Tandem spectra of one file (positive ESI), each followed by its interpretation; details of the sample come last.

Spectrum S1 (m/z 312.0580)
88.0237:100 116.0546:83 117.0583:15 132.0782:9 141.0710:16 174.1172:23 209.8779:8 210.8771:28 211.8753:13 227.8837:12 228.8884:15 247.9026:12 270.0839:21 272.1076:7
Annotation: No formula scored well. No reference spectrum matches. Retention time: 3.1 min.

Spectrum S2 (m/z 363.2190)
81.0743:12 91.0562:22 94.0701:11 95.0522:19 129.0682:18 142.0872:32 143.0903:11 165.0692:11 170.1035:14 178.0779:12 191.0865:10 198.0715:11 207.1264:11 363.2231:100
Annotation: Low-mass fragments fit 142.0872 C7H12NO2+. No formula scored well. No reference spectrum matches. Retention time: 3.1 min.

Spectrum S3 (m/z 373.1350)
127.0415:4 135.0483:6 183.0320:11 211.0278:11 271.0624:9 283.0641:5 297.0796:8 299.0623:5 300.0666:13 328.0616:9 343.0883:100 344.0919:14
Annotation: Tentative formulas, best first: C17H23ClFN2O4+, score 0.73. If right, neutral C17H22ClFN2O4, [M+H]+. Under C17H23ClFN2O4+: fragments: 343.0883 C15H17ClFN2O4+, 299.0623 C13H13ClFN2O3+, 211.0278 C9H8ClN2O2+, 127.0415 C3H8FO4+. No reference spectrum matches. Retention time: 3.1 min.

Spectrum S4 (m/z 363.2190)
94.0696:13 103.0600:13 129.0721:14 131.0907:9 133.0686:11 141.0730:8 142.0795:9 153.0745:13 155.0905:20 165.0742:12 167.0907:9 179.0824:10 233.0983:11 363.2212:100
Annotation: Ion formula probably C21H31O5+. Retention time: 3.1 min.

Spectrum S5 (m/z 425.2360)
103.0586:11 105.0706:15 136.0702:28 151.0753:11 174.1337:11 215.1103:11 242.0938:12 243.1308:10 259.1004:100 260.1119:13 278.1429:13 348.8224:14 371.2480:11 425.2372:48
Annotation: Ion formula probably C26H33O5+. This scan alone may not settle the call. Much of the strong signal is not assigned to this ion. Retention time: 3.1 min.

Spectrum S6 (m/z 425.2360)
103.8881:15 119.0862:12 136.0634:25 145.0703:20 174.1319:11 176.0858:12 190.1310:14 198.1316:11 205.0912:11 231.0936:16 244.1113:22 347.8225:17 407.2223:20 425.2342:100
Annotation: Ion formula probably C26H33O5+. This scan alone may not settle the call. Retention time: 3.1 min.

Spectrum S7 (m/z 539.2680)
93.0655:5 97.0358:10 105.0717:4 106.0729:5 111.0770:5 154.0654:5 213.0932:9[C14H13O2+] 231.1388:6[C15H19O2+] 241.0880:12[C15H13O3+] 421.2401:100[C27H33O4+] 422.2422:22
Annotation: Ion formula probably C31H39O8+. Retention time: 3.1 min.

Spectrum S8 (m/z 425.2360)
124.0519:17[C7H8O2+•] 151.0804:8 162.0587:7 172.1143:12 191.1088:10[C12H15O2+] 217.1206:10 231.1456:9 248.0387:6 259.0988:100[C15H15O4+] 260.1068:17[C15H16O4+•] 313.1796:13 347.8259:13 352.1920:9 425.2332:67[precursor]
Annotation: Ion formula probably C26H33O5+. This scan alone may not settle the call. Retention time: 3.2 min.
Chance of each structure for C26H32O5 [M+H]+: Neomarinone, CC(=CCC1(C)c2c(O)cc3c(c2OC1C)C(O)=C(C)C(=O)C3=O)C1(C)CCCC1C, p=0.09 | CC1=CCCC(C)C1(C)CCC1(C)c2c(O)cc3c(c2OC1C)C(O)=C(C)C(=O)C3=O, p=0.04 | none of these, p=0.87

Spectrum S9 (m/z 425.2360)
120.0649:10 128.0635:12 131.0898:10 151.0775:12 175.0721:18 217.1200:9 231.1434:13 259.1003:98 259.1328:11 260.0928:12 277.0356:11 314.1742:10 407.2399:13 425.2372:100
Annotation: Ion formula probably C26H33O5+. This scan alone may not settle the call. Much of the strong signal is not assigned to this ion. Retention time: 3.2 min.

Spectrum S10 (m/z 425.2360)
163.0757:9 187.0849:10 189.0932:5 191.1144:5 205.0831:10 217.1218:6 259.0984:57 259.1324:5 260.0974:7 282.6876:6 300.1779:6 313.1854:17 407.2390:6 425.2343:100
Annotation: Ion formula probably C26H33O5+. This scan alone may not settle the call. Retention time: 3.2 min.

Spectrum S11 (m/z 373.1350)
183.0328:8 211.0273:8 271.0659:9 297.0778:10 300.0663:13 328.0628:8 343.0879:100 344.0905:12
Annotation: Tentative formulas, best first: C17H23ClFN2O4+, score 0.73. If right, neutral C17H22ClFN2O4, [M+H]+. Under C17H23ClFN2O4+: fragment formulas: 343.0879 C15H17ClFN2O4+, 211.0273 C9H8ClN2O2+, 183.0328 C8H8ClN2O+. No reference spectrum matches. Retention time: 3.2 min.

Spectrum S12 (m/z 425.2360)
124.0564:7 149.0596:4 163.0795:4 205.0862:6 231.1406:4[C15H19O2+] 245.1554:4[C16H21O2+] 259.0990:63[C15H15O4+] 259.1350:7[C16H19O3+] 260.1021:9 313.1840:12 314.1811:4 340.1574:5 407.2163:4 425.2346:100[precursor]
Annotation: Ion formula probably C26H33O5+. This scan alone may not settle the call. Retention time: 3.2 min.

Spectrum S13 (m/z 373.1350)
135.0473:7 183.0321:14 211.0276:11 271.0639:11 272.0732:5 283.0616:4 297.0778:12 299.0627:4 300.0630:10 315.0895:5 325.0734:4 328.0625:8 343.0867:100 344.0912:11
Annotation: Tentative formulas, best first: C17H23ClFN2O4+, score 0.73. Under C17H23ClFN2O4+: peaks explained: 343.0867 C15H17ClFN2O4+, 299.0627 C13H13ClFN2O3+, 271.0639 C15H12ClN2O+, 211.0276 C9H8ClN2O2+. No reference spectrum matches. Retention time: 3.2 min.

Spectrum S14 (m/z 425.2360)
147.0494:3 163.0752:3 205.0918:6 217.1215:5 231.0986:3 231.1388:7[C15H19O2+] 259.0991:69[C15H15O4+] 259.1347:7[C16H19O3+] 260.1032:6 300.1749:7 313.1809:6[C20H25O3+] 425.2338:100[precursor]
Annotation: Ion formula probably C26H33O5+. Retention time: 3.2 min.
Chance of each structure for C26H32O5 [M+H]+: Neomarinone, CC(=CCC1(C)c2c(O)cc3c(c2OC1C)C(O)=C(C)C(=O)C3=O)C1(C)CCCC1C, p=0.12 | CC1=CCCC(C)C1(C)CCC1(C)c2c(O)cc3c(c2OC1C)C(O)=C(C)C(=O)C3=O, p=0.05 | none of these, p=0.83

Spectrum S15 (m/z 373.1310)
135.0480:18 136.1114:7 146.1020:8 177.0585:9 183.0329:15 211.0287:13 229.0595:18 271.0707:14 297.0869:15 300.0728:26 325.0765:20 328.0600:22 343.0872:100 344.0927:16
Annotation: The ion is C20H21O7+. Much of the strong signal is not assigned to this ion. Retention time: 3.2 min.

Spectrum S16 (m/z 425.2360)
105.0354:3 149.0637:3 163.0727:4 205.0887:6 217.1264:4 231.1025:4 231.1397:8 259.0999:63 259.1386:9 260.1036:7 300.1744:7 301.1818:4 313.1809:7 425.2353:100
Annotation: Ion formula probably C26H33O5+. Retention time: 3.2 min.

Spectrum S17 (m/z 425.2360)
149.0521:4 155.9994:3 164.0863:2 205.0867:8[C12H13O3+] 217.1232:5[C14H17O2+] 231.1360:5 259.0984:59[C15H15O4+] 259.1363:7 260.0997:6 300.1737:4 301.1754:3 313.1830:6[C20H25O3+] 314.1889:3 425.2341:100[precursor]
Annotation: Ion formula probably C26H33O5+. Retention time: 3.2 min.
Chance of each structure for C26H32O5 [M+H]+: Neomarinone, CC(=CCC1(C)c2c(O)cc3c(c2OC1C)C(O)=C(C)C(=O)C3=O)C1(C)CCCC1C, p=0.12 | CC1=CCCC(C)C1(C)CCC1(C)c2c(O)cc3c(c2OC1C)C(O)=C(C)C(=O)C3=O, p=0.05 | none of these, p=0.83

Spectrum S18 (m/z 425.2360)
155.0860:2[C12H11+] 205.0874:6[C12H13O3+] 213.0991:3 217.1283:6 231.1373:7 259.0987:59[C15H15O4+] 259.1396:4 260.0999:5 260.1383:3 300.1803:4 313.1888:6 314.1975:3 425.2361:100[precursor]
Annotation: Ion formula probably C26H33O5+. Retention time: 3.2 min.
Chance of each structure for C26H32O5 [M+H]+: Neomarinone, CC(=CCC1(C)c2c(O)cc3c(c2OC1C)C(O)=C(C)C(=O)C3=O)C1(C)CCCC1C, p=0.20 | none of these, p=0.80

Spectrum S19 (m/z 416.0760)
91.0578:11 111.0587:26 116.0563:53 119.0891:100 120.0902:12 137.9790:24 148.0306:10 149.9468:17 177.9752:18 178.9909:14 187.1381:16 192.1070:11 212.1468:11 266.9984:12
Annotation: No formula scored well. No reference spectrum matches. Retention time: 3.3 min.

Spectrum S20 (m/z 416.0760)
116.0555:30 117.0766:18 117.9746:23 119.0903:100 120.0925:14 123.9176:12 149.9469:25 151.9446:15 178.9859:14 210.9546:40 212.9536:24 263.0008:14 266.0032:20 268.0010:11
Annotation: No formula scored well. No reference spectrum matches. Retention time: 3.3 min.

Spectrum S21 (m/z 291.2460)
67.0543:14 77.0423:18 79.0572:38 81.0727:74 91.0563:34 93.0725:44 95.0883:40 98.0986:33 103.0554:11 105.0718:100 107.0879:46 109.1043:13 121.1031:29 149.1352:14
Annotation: Low-mass fragments fit 103.0554 C8H7+, 67.0543 C5H7+. No formula scored well. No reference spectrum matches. Retention time: 3.4 min.

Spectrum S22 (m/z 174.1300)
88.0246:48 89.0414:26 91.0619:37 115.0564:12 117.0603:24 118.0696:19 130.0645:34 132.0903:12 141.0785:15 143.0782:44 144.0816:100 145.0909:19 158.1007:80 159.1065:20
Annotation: Losses from the precursor: C3H9N to 115.0564. Low-mass fragments fit 144.0816 C10H10N+. No formula scored well. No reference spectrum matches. Retention time: 3.4 min.

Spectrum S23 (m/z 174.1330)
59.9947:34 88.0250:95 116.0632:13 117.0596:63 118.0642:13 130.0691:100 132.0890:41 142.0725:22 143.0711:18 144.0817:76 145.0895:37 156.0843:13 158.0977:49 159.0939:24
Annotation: No formula scored well. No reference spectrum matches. Retention time: 3.5 min.

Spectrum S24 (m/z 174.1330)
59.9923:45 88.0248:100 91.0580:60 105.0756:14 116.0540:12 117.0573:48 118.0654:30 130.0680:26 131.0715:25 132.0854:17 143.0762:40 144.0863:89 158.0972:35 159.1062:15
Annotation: Ion formula probably C9H20NS+. The call may need more than this one scan. Much of the strong signal is not assigned to this ion. Retention time: 3.5 min.

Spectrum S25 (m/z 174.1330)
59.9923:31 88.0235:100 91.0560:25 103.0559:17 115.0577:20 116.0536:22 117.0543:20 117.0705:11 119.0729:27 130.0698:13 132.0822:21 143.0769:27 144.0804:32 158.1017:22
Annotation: No formula scored well. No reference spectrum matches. Retention time: 3.5 min.

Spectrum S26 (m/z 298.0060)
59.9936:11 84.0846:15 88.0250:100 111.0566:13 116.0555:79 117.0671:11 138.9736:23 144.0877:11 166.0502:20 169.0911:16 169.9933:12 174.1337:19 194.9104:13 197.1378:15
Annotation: No formula scored well. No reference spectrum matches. Retention time: 3.5 min.

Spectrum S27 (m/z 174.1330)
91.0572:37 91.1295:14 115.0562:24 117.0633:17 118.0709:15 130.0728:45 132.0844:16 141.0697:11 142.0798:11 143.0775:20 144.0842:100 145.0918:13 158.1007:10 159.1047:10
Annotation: Losses from the precursor: C3H6 to 132.0844, C4H8 to 118.0709. No formula scored well. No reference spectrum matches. Retention time: 3.6 min.

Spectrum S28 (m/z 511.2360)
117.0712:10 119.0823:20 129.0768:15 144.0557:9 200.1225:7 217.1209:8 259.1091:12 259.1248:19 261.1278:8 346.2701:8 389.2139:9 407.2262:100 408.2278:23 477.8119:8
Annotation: Low-mass fragments fit 119.0823 C4H11N2O2+, 117.0712 C9H9+. No formula scored well. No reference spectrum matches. Retention time: 3.6 min.

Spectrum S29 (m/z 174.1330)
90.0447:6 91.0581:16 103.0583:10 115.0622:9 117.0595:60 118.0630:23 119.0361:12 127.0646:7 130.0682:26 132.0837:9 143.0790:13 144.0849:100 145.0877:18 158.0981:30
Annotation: No formula scored well. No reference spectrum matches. Retention time: 3.7 min.

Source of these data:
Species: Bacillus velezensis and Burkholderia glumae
Acquired on: Xevo G2 Q-Tof
Preparation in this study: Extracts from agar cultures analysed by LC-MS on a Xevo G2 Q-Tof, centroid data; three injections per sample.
Sample: treatment: co-culture with B. glumae; setting: co-culture zone, B. velezensis side
Dataset: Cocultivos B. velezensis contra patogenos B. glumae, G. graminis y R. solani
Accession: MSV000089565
